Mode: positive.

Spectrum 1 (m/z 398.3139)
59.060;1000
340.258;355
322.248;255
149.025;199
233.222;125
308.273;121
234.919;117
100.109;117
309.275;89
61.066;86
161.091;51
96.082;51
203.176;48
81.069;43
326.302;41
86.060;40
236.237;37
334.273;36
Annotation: Low-mass fragments fit 96.082 C6H10N+, 61.066 C3H9O+, 59.060 C2H7N2+. No confident formula. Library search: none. tR 174 s. CE 20.

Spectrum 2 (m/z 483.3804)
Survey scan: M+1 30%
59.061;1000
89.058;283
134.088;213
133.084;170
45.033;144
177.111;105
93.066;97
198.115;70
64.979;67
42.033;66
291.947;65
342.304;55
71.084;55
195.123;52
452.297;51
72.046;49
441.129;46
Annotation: Low-mass fragments fit 89.058 C4H9O2+, 71.084 C5H11+, 59.061 C2H7N2+, 45.033 C2H5O+, 42.033 C2H4N+. Often a marker: 89.058 (polyethylene glycol unit); isomers are possible. No confident formula. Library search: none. tR 171 s. CE 20.

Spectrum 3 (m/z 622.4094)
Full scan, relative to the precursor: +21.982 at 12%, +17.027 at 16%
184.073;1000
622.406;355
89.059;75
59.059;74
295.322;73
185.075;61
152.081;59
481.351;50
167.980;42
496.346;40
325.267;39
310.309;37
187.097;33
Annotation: Likely the lipid PC 23:1;O (C31H60NO9P, [M+H]+). tR 170 s. CE 20.
Assigned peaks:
- 184.073 C5H15NO4P+
- 481.351 C28H49O6+
- 622.406 precursor

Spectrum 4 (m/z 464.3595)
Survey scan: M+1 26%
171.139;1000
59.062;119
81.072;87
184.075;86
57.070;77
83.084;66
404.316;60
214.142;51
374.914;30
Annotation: Likely Tetraethylene glycol di(2-ethylhexanoate), CCCCC(CC)C(=O)OCCOCCOCCOCCOC(=O)C(CC)CCCC or a close isomer (C24H46O7, [M+NH4]+). tR 152 s. CE 20.
Assigned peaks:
- 57.070 C4H9+
- 83.084 C6H11+
- 171.139 C10H19O2+
- 214.142 C11H20NO3+
Candidates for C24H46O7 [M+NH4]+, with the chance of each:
- Tetraethylene glycol di(2-ethylhexanoate), CCCCC(CC)C(=O)OCCOCCOCCOCCOC(=O)C(CC)CCCC: 0.31
- 2-[2-[2-(2-octanoyloxyethoxy)ethoxy]ethoxy]ethyl octanoate, CCCCCCCC(=O)OCCOCCOCCOCCOC(=O)CCCCCCC: 0.04
- CC(C)CCCCC(=O)OCCOCCOCCOCCOC(=O)CCCCC(C)C: 0.03
- CCCCCCCC(=O)OCCOCCOCCOCCOC(=O)C(CC)CCCC: 0.03
- something else: 0.59

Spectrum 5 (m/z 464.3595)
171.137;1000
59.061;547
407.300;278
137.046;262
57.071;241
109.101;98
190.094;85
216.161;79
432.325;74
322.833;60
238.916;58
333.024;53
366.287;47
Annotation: Low-mass fragments fit 59.061 C2H7N2+, 57.071 C4H9+. Ranked ion formulas (unconfirmed): C25H46N5O3+ (score 0.11, explains 83%). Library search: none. tR 131 s. CE 20.

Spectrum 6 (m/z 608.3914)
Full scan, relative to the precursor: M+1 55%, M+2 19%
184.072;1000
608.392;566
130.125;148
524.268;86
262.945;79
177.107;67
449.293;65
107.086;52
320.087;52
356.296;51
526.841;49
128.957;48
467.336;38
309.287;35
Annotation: The ion is C30H59NO9P+. Likely class: Glycerophospholipids. A better scan would help confirm this. tR 161 s. CE 20.
Assigned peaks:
- 107.086 C8H11+
- 184.072 C5H15NO4P+
- 608.392 precursor

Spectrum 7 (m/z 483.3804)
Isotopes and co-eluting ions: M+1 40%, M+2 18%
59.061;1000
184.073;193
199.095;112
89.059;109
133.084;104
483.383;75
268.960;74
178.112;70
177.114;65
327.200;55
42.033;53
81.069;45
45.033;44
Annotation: Low-mass fragments fit 89.059 C4H9O2+, 59.061 C2H7N2+, 42.033 C2H4N+. No confident formula. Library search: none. tR 181 s. CE 20.

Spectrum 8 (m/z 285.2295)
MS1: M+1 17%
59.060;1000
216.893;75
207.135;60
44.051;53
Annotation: Low-mass fragments fit 59.060 C2H7N2+, 44.051 C2H6N+. Ranked ion formulas (unconfirmed): C19H29N2+ (score 0.32, explains 67%). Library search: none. tR 178 s. CE 20.

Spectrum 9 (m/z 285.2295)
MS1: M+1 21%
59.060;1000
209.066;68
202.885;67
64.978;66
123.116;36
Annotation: Low-mass fragments fit 59.060 C2H7N2+. Ranked ion formulas (unconfirmed): C14H29N4O2+ (score 0.26, explains 61%). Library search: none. tR 187 s. CE 20.

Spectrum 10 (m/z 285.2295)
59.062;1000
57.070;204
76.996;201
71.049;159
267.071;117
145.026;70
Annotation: Low-mass fragments fit 59.062 C2H7N2+, 57.070 C4H9+. Ranked ion formulas (unconfirmed): C14H29N4O2+ (score 0.27, explains 69%). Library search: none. tR 171 s. CE 20.

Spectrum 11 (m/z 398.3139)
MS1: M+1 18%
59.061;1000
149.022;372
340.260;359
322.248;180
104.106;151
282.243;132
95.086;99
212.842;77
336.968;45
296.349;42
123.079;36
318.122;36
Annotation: Low-mass fragments fit 104.106 C5H14NO+, 59.061 C2H7N2+. Often a marker: 104.106 (choline); isomers are possible. No confident formula. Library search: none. tR 132 s. CE 20.

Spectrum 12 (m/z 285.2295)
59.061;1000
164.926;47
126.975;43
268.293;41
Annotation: Low-mass fragments fit 59.061 C2H7N2+. Ranked ion formulas (unconfirmed): C14H29N4O2+ (score 0.14, explains 56%). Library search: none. tR 165 s. CE 20.

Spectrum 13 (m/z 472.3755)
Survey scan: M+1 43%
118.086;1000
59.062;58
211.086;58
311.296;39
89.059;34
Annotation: Low-mass fragments fit 118.086 C5H12NO2+, 59.062 C2H7N2+. Ranked ion formulas (unconfirmed): C25H50N3O5+ (score 0.42, explains 75%). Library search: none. tR 166 s. CE 20.

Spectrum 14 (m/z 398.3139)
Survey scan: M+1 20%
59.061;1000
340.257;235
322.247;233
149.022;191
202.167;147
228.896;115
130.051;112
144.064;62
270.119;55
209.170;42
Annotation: Low-mass fragments fit 59.061 C2H7N2+. Ranked ion formulas (unconfirmed): C20H40N5O3+ (score 0.41, explains 76%). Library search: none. tR 137 s. CE 20.

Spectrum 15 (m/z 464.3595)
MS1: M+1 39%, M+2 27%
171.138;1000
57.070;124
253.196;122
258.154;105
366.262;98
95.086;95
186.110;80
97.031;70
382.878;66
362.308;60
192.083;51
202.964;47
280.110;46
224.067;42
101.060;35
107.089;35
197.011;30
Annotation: [M+NH4]+ of C24H46O7; best candidate, uncertain: Tetraethylene glycol di(2-ethylhexanoate), CCCCC(CC)C(=O)OCCOCCOCCOCCOC(=O)C(CC)CCCC. A better scan would help confirm this. tR 143 s. CE 20.
Assigned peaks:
- 57.070 C4H9+
- 95.086 C7H11+
- 171.138 C10H19O2+
- 186.110 C9H16NO3+
- 253.196 C19H25+
- 362.308 C23H40NO2+
- 366.262 C21H36NO4+
Candidates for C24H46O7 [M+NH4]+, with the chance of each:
- Tetraethylene glycol di(2-ethylhexanoate), CCCCC(CC)C(=O)OCCOCCOCCOCCOC(=O)C(CC)CCCC: 0.55
- something else: 0.45

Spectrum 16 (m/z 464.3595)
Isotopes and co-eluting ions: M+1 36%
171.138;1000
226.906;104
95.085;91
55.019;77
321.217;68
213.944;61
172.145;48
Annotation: [M+NH4]+ of C24H46O7; best candidate, uncertain: Tetraethylene glycol di(2-ethylhexanoate), CCCCC(CC)C(=O)OCCOCCOCCOCCOC(=O)C(CC)CCCC. tR 148 s. CE 20.
Assigned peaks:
- 55.019 C3H3O+
- 95.085 C7H11+
- 171.138 C10H19O2+
Candidates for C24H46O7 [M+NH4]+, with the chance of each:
- Tetraethylene glycol di(2-ethylhexanoate), CCCCC(CC)C(=O)OCCOCCOCCOCCOC(=O)C(CC)CCCC: 0.56
- something else: 0.44

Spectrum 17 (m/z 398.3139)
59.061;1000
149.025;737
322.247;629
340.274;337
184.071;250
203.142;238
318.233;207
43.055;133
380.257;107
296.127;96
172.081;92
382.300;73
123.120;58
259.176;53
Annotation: Low-mass fragments fit 59.061 C2H7N2+, 43.055 C3H7+. No confident formula. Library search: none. tR 170 s. CE 20.

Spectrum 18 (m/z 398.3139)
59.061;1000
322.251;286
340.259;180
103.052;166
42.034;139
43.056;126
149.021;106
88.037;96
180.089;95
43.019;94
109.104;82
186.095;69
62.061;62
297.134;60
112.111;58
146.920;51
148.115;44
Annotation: Low-mass fragments fit 112.111 C7H14N+, 62.061 C2H8NO+, 59.061 C2H7N2+, 43.056 C3H7+, 43.019 C2H3O+, 42.034 C2H4N+. Ranked ion formulas (unconfirmed): C20H40N5O3+ (score 0.08, explains 76%). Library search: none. tR 165 s. CE 20.

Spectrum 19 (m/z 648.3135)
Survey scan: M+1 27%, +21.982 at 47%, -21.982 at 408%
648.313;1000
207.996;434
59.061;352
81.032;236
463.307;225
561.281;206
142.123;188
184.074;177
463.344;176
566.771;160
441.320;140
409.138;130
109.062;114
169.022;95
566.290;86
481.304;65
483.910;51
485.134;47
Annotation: Low-mass fragments fit 169.022 C6H5N2O4+, 59.061 C2H7N2+. No confident formula. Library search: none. tR 136 s. CE 20.

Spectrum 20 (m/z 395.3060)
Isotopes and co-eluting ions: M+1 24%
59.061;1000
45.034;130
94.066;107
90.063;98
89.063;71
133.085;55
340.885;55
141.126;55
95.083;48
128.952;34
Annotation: Low-mass fragments fit 94.066 C6H8N+, 59.061 C2H7N2+, 45.034 C2H5O+. No confident formula. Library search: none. tR 188 s. CE 20.

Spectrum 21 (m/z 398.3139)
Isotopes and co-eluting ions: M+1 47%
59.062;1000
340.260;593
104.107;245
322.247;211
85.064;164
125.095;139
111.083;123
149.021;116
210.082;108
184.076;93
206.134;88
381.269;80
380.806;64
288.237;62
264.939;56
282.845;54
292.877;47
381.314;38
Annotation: Low-mass fragments fit 104.107 C5H14NO+, 59.062 C2H7N2+. Often a marker: 104.107 (choline); isomers are possible. No confident formula. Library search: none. tR 123 s. CE 20.

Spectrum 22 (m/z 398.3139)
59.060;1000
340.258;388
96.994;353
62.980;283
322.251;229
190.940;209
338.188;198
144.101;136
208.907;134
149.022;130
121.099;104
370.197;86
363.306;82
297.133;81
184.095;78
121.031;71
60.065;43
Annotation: Low-mass fragments fit 59.060 C2H7N2+. Ranked ion formulas (unconfirmed): C20H40N5O3+ (score 0.10, explains 55%). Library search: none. tR 182 s. CE 20.

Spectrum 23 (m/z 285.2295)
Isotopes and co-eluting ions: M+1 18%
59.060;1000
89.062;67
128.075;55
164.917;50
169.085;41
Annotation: Low-mass fragments fit 59.060 C2H7N2+. Ranked ion formulas (unconfirmed): C19H29N2+ (score 0.13, explains 52%). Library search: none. tR 142 s. CE 20.

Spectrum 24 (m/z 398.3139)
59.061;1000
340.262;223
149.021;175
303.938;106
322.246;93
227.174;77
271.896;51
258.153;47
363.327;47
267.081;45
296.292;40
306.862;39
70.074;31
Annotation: Low-mass fragments fit 59.061 C2H7N2+. Ranked ion formulas (unconfirmed): C20H40N5O3+ (score 0.11, explains 65%). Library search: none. tR 150 s. CE 20.

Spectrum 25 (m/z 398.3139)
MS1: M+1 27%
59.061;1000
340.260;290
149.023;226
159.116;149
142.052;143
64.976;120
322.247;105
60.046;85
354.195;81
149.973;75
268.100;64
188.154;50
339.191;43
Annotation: Low-mass fragments fit 60.046 C2H6NO+, 59.061 C2H7N2+. Ranked ion formulas (unconfirmed): C20H40N5O3+ (score 0.32, explains 71%). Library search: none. tR 141 s. CE 20.

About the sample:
Source given for the study: Mesocricetus auratus
Mass spectrometer: Agilent 6545 QTOF
Sample metadata: chromatography: Reversed phase; Agilent InfinityLab Poroshell 120 EC-C18 (100 x 3mm,2.7um); material: Brain
Study: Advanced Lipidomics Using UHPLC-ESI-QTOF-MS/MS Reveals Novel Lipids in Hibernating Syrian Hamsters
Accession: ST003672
